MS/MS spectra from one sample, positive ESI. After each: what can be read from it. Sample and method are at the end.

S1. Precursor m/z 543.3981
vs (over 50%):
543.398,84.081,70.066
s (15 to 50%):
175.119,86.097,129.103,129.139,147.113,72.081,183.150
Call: Best ion formula, uncertain: C25H51N8O5+. RT = 0.4 min.
Peak formulas, by exact mass: 543.398 C25H51N8O5+ precursor; 183.150 C10H19N2O+; 175.119 C6H15N4O2+; 147.113 C6H15N2O2+; 129.139 C7H17N2+; 129.103 C6H13N2O+; 86.097 C5H12N+; 84.081 C5H10N+; 72.081 C4H10N+; 70.066 C4H8N+

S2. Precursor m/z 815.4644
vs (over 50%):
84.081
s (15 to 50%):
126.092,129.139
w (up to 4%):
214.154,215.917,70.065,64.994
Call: Fragments with one fitting formula: 129.139 C7H17N2+, 126.092 C7H12NO+, 84.081 C5H10N+. RT = 0.4 min

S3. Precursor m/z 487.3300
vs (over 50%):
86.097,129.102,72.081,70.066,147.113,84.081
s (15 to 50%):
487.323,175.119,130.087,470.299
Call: Fragments with one fitting formula: 147.113 C6H15N2O2+, 130.087 C6H12NO2+, 129.102 C6H13N2O+, 86.097 C5H12N+, 84.081 C5H10N+, 72.081 C4H10N+, 70.066 C4H8N+. RT = 0.4 min

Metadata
Organism or sample type: Mus musculus
Acquired on: Q Exactive
Run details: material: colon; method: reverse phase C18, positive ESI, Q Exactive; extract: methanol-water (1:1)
Study: ABX 3D Mouse Plates 1-16
Keywords: 3DMouse
Accession: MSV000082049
